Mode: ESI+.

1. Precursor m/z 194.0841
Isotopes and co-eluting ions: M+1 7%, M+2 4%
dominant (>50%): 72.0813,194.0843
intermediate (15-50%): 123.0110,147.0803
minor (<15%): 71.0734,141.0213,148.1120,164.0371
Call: Ion formula probably C7H16NO3S+. Confidence 0.77. Observed at 9.8 min. CE 35.
Peaks: 72.0813 = C4H10N+ loss of C3H6O3S; 123.0110 = C3H7O3S+ loss of C4H9N; 164.0371 = C5H10NO3S+ loss of C2H6; 194.0843 = C7H16NO3S+ precursor

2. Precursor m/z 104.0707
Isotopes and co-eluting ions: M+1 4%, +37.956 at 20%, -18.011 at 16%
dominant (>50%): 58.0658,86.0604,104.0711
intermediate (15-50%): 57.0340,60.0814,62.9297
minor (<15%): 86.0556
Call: Likely formula C4H9NO2 ([M+H]+, ion C4H10NO2+). This scan alone may not settle the call. Confidence 0.92. Observed at 9.9 min. CE 35.
Peaks: 57.0340 = C3H5O+ loss of CH5NO; 58.0658 = C3H8N+ loss of CH2O2; 60.0814 = C3H10N+ loss of CO2; 86.0604 = C4H8NO+ loss of H2O; 104.0711 = C4H10NO2+ precursor
Possible structures for C4H9NO2 [M+H]+ (probability): 3-aminoisobutanoic acid, CC(CN)C(=O)O, p=42%; something else, p=58%

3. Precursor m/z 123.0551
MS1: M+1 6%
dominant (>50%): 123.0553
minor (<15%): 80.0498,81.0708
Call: Ion formula probably C6H7N2O+. Confidence 0.68. Observed at 9.9 min. CE 35.
Peaks: 80.0498 = C5H6N+ loss of HNCO; 123.0553 = C6H7N2O+ precursor
Possible structures for C6H6N2O [M+H]+ (probability): Nicotinamide, NC(=O)c1cccnc1, p=11%; Isonicotinamide, NC(=O)c1ccncc1, p=5%; something else, p=84%

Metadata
Source: Mus musculus
MS platform: Thermo Q Exactive Orbitrap
Method: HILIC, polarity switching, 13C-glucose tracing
Genotype: wild type
Material: placenta
This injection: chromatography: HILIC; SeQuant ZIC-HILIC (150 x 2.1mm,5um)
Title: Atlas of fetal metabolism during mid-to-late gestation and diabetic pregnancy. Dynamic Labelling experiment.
